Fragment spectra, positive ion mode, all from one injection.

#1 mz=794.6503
# strong [> 40 %]
104.107 [C5H14NO+] 794.650 [C47H88NO8+ precursor]
# medium [10–40 %]
132.102 [C6H14NO2+]
# weak [≤ 10 %]
58.066 59.074 60.081 [C3H10N+] 73.029 [C3H5O2+] 74.097 86.097 [C5H12N+] 178.107 512.395
Assignment: Ion formula probably C47H88NO8+. Estimated probability 0.67. Retention time: 7.0 min.

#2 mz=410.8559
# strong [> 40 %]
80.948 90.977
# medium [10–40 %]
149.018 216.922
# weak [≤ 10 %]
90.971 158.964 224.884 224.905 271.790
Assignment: Likely inorganic or metal-containing ion. Estimated probability 0.80. Retention time: 6.9 min.

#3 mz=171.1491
# strong [> 40 %]
72.045 [C3H6NO+] 89.071 [C3H9N2O+] 171.149 [C9H19N2O+ precursor]
# medium [10–40 %]
55.055 [C4H7+] 83.086 [C6H11+]
# weak [≤ 10 %]
62.887 100.112 [C6H14N+] 107.872
Assignment: Ion C9H19N2O+, likely [M+H]+ of C9H18N2O; structure open. Estimated probability 0.90. Retention time: 7.0 min.
Chance of each structure for C9H18N2O [M+H]+: 3-Cyclohexyl-1,1-dimethylurea, CN(C)C(=O)NC1CCCCC1 0.28 | none of these 0.72

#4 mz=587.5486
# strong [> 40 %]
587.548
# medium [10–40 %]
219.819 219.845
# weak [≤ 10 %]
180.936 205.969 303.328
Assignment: Likely inorganic or metal-containing ion. Estimated probability 0.65. Retention time: 6.9 min.

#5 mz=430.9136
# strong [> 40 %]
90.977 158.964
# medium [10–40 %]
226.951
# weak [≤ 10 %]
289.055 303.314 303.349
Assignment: Reads as salt cluster ion (C6H6O12Na7+). Estimated probability 0.84. Retention time: 6.9 min.

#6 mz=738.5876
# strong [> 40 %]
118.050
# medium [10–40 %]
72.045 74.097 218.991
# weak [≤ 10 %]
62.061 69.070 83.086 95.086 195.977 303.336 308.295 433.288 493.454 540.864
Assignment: Fragments with one fitting formula: 118.050 C4H8NO3+, 72.045 C3H6NO+. Retention time: 6.9 min.

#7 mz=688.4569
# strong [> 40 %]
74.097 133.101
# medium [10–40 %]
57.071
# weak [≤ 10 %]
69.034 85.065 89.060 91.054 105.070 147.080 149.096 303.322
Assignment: Ranked ion formulas (unconfirmed): C43H62NO6+ (84% of fragment height). Under C43H62NO6+: assigned ions: 147.080 C10H11O+, 133.101 C10H13+, 91.054 C7H7+, 74.097 C4H12N+, 57.071 C4H9+. Retention time: 7.0 min.

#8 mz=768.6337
# strong [> 40 %]
104.107 [C5H14NO+] 768.633 [C45H86NO8+ precursor]
# medium [10–40 %]
132.102 [C6H14NO2+]
# weak [≤ 10 %]
60.081 [C3H10N+] 73.029 [C3H5O2+] 74.097 [C4H12N+] 86.097
Assignment: Ion formula probably C45H86NO8+. Retention time: 6.9 min.

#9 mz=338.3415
# strong [> 40 %]
57.071 [C4H9+] 69.070 [C5H9+] 71.086 [C5H11+] 81.070 [C6H9+] 83.086 [C6H11+] 95.086 [C7H11+] 97.102 [C7H13+] 218.249
# medium [10–40 %]
55.055 [C4H7+] 67.055 [C5H7+] 79.055 [C6H7+] 85.102 [C6H13+] 86.060 [C4H8NO+] 93.070 [C7H9+] 97.065 [C6H9O+] 100.076 [C5H10NO+] 107.086 [C8H11+] 109.102 [C8H13+] 111.081 [C7H11O+] 111.117 [C8H15+] 114.092 [C6H12NO+] 121.101 [C9H13+] 123.117 [C9H15+] 125.096 [C8H13O+] 128.107 [C7H14NO+] 135.117 [C10H15+] 139.112 [C9H15O+] 149.132 [C11H17+] 163.148 [C12H19+] 177.163 [C13H21+] 303.304 [C22H39+] 321.313 338.340 [C22H44NO+ precursor]
# weak [≤ 10 %]
125.132 [C9H17+] 137.133 [C10H17+] 153.128 [C10H17O+]
Assignment: Ion C22H44NO+, likely [M+H]+ of C22H43NO; structure open. Estimated probability 0.93. Retention time: 7.0 min.

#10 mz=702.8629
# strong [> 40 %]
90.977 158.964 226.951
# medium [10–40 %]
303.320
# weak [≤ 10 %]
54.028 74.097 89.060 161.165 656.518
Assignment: Fragments with one fitting formula: 161.165 C8H21N2O+, 89.060 C4H9O2+. Retention time: 6.9 min.

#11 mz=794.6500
# strong [> 40 %]
104.107 [C5H14NO+] 794.651 [C47H88NO8+ precursor]
# medium [10–40 %]
132.102 [C6H14NO2+]
# weak [≤ 10 %]
59.074 60.081 [C3H10N+] 69.071 73.029 [C3H5O2+] 74.097 86.097 [C5H12N+] 178.108 [C7H16NO4+] 303.340 759.493
Assignment: Ion formula probably C47H88NO8+. Estimated probability 0.67. Retention time: 6.9 min.

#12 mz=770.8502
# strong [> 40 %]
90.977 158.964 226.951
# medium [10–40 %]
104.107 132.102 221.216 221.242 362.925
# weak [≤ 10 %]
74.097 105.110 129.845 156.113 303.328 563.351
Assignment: Fragments with one fitting formula: 132.102 C6H14NO2+, 104.107 C5H14NO+. Retention time: 7.0 min.

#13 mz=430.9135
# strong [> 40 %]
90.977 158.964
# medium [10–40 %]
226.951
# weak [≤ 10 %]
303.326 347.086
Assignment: Reads as salt cluster ion (C6H6O12Na7+). Estimated probability 0.84. Retention time: 6.9 min.

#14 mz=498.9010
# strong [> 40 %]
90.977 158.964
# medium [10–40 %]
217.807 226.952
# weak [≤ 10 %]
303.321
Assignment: Reads as salt cluster ion (C7H3O10F6Na6+). Estimated probability 0.96. Retention time: 6.9 min.

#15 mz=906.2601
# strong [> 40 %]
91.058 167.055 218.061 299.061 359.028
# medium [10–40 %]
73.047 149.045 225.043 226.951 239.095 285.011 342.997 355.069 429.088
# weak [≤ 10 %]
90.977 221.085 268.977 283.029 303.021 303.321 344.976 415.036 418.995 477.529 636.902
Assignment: Likely siloxane background ion. Estimated probability 0.95. Retention time: 7.0 min.

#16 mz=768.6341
# strong [> 40 %]
104.107 [C5H14NO+] 768.635 [C45H86NO8+ precursor]
# medium [10–40 %]
132.102 [C6H14NO2+]
# weak [≤ 10 %]
58.065 60.081 [C3H10N+] 73.029 [C3H5O2+] 74.097 86.097 [C5H12N+] 178.108 [C7H16NO4+] 279.101 303.323 496.102
Assignment: Ion formula probably C45H86NO8+. Retention time: 7.0 min.

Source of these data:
Species: Escherichia coli
Acquired on: Q Exactive HF
Study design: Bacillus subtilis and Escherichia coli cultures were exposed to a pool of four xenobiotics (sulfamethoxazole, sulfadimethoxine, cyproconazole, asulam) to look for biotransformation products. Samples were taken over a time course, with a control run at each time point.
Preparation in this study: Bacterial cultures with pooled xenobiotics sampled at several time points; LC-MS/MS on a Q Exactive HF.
Time: time point 0
Method: Q Exactive HF
Project: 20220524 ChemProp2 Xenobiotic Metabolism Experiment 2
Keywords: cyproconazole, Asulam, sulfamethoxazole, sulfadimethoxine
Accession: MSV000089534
